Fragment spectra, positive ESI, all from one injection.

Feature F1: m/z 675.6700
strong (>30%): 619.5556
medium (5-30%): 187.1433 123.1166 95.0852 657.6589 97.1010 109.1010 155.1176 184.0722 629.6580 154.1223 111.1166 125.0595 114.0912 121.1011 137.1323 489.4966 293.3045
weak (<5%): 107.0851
Losses from the precursor: H2O to 657.6589. By mass alone: 137.1323 C10H17+, 123.1166 C9H15+, 121.1011 C9H13+, 111.1166 C8H15+, 109.1010 C8H13+, 97.1010 C7H13+, 95.0852 C7H11+. No formula scored well. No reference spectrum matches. It comes off at 66.7 min.

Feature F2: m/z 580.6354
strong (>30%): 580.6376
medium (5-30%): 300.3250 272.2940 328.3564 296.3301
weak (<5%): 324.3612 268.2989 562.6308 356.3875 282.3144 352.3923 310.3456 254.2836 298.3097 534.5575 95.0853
C39H82NO+; most likely C39H81NO as [M+H]+. No structure assigned. Estimated probability 0.72. It comes off at 66.8 min.
Peak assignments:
- 95.0853 C7H11+
- 254.2836 C17H36N+
- 268.2989 C18H38N+
- 272.2940 C17H38NO+
- 282.3144 C19H40N+
- 296.3301 C20H42N+
- 298.3097 C19H40NO+
- 300.3250 C19H42NO+
- 310.3456 C21H44N+
- 324.3612 C22H46N+
- 328.3564 C21H46NO+
- 352.3923 C24H50N+
- 356.3875 C23H50NO+
- 562.6308 C39H80N+ (loss of H2O)
- 580.6376 precursor

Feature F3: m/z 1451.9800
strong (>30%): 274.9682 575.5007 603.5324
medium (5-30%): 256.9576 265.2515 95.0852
C79H146NaO17P2+; most likely C79H146O17P2 as [M+Na]+. No structure assigned. Class: Glycerophospholipids. Estimated probability 0.79. It comes off at 66.9 min.
Peak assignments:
- 95.0852 C7H11+
- 256.9576 C3H8NaO8P2+
- 265.2515 C18H33O+
- 274.9682 C3H10NaO9P2+

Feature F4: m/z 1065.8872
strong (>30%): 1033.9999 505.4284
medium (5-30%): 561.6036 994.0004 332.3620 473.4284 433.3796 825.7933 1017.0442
Best ion formula, uncertain: C63H122N2O8P+. Much of the strong signal is not assigned to this ion. It comes off at 67.0 min.

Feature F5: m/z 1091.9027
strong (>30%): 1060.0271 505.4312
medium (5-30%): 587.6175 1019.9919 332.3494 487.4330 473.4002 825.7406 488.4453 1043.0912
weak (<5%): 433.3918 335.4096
Best ion formula, uncertain: C65H124N2O8P+. Much of the strong signal is not assigned to this ion. It comes off at 67.0 min.

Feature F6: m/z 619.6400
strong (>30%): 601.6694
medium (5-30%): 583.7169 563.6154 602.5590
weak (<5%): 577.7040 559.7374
Ion formula C42H83O2+; adduct and structure open. This scan alone may not settle the call. It comes off at 67.0 min.

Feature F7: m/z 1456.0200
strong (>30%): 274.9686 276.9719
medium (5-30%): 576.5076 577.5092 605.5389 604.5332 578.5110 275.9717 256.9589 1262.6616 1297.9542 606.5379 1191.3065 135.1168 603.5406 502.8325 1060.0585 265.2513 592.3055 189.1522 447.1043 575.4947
Best ion formula, uncertain: C81H149O17P2+. This ion alone may not settle the call. It comes off at 67.2 min.

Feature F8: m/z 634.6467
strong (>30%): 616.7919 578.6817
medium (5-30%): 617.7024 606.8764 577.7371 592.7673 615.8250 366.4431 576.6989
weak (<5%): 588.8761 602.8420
Best ion formula, uncertain: C42H84NO2+. It comes off at 67.2 min.

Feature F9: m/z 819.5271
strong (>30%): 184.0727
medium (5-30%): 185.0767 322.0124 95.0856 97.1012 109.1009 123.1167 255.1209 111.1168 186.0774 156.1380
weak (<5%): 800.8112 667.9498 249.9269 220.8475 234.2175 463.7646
By mass alone: 123.1167 C9H15+, 111.1168 C8H15+, 109.1009 C8H13+, 97.1012 C7H13+, 95.0856 C7H11+. No formula scored well. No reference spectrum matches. It comes off at 67.2 min.

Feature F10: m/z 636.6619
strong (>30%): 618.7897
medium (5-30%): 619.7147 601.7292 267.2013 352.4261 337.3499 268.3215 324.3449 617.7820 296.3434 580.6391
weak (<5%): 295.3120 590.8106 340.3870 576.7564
Ion formula C42H86NO2+; adduct and structure open. This scan alone may not settle the call. It comes off at 67.2 min.

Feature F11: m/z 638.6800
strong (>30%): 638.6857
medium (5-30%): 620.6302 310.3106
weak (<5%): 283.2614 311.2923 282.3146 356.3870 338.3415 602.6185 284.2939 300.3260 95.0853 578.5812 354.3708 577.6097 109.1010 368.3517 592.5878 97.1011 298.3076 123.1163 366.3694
By mass alone: 123.1163 C9H15+, 109.1010 C8H13+, 97.1011 C7H13+, 95.0853 C7H11+. No formula scored well. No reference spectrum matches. It comes off at 67.2 min.

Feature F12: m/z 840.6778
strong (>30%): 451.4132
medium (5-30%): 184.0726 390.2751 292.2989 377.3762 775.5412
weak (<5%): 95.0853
Tentatively the lipid PE O-44:3 (C49H94NO7P, [M+H]+). Estimated probability 0.56. It comes off at 67.3 min.
Peak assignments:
- 95.0853 C7H11+
- 184.0726 C5H15NO4P+
- 292.2989 C20H38N+
- 377.3762 C26H49O+
- 390.2751 C20H41NO4P+
- 451.4132 C29H55O3+

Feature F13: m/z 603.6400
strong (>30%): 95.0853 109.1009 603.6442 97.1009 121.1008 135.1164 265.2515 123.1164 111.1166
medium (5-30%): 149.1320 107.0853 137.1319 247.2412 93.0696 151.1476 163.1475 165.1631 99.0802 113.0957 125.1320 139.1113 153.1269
Ranked ion formulas (unconfirmed): C42H83O+ (100% of fragment height). If right, neutral C42H82O, [M+H]+. Assuming C42H83O+: fragments: 265.2515 C18H33O+, 247.2412 C18H31+, 165.1631 C12H21+, 163.1475 C12H19+, 153.1269 C10H17O+, 151.1476 C11H19+, 149.1320 C11H17+, 139.1113 C9H15O+, 137.1319 C10H17+, 135.1164 C10H15+, 125.1320 C9H17+, 123.1164 C9H15+, 121.1008 C9H13+, 113.0957 C7H13O+, 111.1166 C8H15+, 109.1009 C8H13+, 107.0853 C8H11+, 99.0802 C6H11O+, 97.1009 C7H13+, 95.0853 C7H11+, 93.0696 C7H9+. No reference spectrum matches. It comes off at 67.4 min.

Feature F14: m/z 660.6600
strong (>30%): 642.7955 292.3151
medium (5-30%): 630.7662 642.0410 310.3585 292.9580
Ion formula C44H86NO2+; adduct and structure open. This scan alone may not settle the call. It comes off at 67.4 min.

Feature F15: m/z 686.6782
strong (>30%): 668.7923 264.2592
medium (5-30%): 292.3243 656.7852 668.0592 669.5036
Ion formula C46H88NO2+; adduct and structure open. This scan alone may not settle the call. Much of the strong signal is not assigned to this ion. It comes off at 67.4 min.

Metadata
Organism: Homo sapiens
MS platform: LTQ Orbitrap Velos
Study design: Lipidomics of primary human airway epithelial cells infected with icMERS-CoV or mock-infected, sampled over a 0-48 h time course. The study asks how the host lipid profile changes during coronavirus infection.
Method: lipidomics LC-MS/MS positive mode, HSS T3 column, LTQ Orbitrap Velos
Time: 36 h
Material: primary human airway epithelial cells
Treatment: mock infection
Title: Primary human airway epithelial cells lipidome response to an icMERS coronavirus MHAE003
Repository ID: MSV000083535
